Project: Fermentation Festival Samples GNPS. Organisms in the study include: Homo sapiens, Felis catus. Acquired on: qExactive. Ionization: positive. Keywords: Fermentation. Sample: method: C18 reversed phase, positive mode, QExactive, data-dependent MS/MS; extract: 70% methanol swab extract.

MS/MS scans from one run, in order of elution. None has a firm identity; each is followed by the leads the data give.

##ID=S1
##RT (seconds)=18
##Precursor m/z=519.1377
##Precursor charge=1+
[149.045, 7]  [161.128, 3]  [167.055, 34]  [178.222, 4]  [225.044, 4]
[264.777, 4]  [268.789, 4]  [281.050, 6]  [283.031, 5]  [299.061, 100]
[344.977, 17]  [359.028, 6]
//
Reads as siloxane background ion.

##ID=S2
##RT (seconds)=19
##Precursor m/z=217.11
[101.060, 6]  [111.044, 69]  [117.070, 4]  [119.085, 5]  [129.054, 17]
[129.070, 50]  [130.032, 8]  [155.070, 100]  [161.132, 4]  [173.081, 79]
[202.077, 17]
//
Not annotated.

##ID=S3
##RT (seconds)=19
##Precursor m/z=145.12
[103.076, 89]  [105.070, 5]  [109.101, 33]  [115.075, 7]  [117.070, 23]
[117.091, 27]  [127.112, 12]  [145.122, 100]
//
Unknown.

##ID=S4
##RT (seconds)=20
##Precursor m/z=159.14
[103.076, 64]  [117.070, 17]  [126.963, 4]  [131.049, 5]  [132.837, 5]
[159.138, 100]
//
Low-mass fragments fit 103.076 C5H11O2+.

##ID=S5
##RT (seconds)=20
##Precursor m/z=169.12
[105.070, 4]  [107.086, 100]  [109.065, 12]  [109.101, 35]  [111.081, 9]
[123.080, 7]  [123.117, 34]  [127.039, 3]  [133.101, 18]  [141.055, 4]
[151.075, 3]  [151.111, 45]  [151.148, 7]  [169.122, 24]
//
Low-mass fragments fit 123.080 C8H11O+, 111.081 C7H11O+, 109.065 C7H9O+.

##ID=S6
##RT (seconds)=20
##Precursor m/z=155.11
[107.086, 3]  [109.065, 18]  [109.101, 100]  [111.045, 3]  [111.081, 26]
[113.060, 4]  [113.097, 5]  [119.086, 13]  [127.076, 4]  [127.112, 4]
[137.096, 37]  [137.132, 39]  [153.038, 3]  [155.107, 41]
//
No annotation.

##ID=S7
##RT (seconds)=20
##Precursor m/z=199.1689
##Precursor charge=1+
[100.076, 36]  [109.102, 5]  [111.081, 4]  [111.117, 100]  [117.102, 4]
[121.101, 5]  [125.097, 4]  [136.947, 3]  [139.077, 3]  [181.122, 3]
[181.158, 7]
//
Low-mass fragments fit 111.117 C8H15+, 109.102 C8H13+.

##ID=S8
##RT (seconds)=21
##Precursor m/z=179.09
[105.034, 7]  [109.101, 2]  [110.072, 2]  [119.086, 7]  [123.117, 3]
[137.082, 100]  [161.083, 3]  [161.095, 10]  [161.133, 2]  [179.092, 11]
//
Low-mass fragments fit 137.082 C6H9N4+, 119.086 C9H11+.

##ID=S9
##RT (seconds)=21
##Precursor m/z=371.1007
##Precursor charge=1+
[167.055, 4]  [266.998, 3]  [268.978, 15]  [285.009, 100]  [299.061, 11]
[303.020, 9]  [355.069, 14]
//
Reads as siloxane background ion.

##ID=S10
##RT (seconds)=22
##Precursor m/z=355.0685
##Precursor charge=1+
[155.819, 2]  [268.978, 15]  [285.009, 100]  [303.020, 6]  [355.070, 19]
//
Reads as siloxane background ion. A better scan would help confirm this.

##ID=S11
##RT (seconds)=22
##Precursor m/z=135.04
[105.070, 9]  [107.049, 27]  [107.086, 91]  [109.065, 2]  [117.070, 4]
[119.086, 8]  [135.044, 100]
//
No annotation.

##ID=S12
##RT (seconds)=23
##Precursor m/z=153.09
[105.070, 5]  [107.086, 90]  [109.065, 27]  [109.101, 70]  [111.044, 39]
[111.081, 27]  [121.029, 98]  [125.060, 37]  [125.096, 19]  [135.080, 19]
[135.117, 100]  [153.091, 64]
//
Low-mass fragments fit 125.060 C7H9O2+, 111.081 C7H11O+, 111.044 C6H7O2+, 109.101 C8H13+, 107.086 C8H11+.

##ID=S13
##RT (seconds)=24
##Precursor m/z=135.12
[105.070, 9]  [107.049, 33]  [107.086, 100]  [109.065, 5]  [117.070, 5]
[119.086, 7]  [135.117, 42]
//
No confident match or formula.

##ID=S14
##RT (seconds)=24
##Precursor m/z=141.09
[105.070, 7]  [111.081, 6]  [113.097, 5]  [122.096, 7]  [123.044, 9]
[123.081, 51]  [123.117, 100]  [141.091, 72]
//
Low-mass fragments fit 123.081 C8H11O+, 113.097 C7H13O+.

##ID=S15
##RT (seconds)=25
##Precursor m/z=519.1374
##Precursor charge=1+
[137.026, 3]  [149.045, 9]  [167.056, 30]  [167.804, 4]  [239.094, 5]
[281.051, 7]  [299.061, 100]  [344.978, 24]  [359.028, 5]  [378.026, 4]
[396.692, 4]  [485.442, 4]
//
Reads as siloxane background ion.

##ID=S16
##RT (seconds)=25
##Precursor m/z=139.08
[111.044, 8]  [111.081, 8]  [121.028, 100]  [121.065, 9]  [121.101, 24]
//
Unassigned.

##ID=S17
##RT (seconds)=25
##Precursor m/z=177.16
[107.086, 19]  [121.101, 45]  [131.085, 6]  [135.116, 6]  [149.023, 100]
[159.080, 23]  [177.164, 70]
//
Unassigned.

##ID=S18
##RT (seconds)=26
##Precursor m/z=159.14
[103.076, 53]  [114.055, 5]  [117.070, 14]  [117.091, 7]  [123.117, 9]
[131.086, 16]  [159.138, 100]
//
Low-mass fragments fit 117.091 C6H13O2+, 103.076 C5H11O2+.

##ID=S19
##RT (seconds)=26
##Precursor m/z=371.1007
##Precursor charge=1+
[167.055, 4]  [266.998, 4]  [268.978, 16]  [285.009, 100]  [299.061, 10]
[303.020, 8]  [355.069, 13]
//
Reads as siloxane background ion.

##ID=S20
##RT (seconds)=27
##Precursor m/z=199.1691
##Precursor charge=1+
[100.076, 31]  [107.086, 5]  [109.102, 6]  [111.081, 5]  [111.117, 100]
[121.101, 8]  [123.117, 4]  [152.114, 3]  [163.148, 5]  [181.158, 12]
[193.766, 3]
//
Low-mass fragments fit 111.117 C8H15+, 109.102 C8H13+.

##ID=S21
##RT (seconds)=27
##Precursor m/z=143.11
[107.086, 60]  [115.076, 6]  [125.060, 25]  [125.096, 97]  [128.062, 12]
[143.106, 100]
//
Not annotated.

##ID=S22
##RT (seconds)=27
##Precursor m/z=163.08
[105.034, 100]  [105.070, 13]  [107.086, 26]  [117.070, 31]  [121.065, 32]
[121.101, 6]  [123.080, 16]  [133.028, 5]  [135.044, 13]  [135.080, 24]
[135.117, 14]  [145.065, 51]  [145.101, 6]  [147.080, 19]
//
Unknown.

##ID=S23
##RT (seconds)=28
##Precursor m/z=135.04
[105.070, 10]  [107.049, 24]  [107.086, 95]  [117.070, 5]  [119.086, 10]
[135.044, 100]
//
Unknown.

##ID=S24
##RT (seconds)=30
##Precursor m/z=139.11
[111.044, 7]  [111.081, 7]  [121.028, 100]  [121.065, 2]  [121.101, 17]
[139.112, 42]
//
Low-mass fragments fit 111.081 C7H11O+.

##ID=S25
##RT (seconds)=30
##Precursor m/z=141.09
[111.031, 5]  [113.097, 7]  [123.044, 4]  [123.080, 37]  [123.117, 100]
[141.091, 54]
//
Low-mass fragments fit 123.080 C8H11O+.

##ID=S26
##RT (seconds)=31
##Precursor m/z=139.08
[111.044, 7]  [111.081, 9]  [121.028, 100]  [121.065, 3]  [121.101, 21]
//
No annotation.

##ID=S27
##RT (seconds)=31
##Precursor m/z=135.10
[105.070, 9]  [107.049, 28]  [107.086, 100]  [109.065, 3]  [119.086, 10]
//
Unknown.

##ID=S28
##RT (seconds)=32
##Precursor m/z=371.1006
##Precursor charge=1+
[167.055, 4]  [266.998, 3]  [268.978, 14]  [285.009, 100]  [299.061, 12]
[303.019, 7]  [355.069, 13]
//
Reads as siloxane background ion.

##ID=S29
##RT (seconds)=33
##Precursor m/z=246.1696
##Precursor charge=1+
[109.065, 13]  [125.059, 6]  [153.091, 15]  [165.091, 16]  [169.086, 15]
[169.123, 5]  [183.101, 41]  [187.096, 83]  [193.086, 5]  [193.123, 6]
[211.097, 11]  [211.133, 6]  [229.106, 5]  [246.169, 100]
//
Low-mass fragments fit 169.123 C10H17O2+.
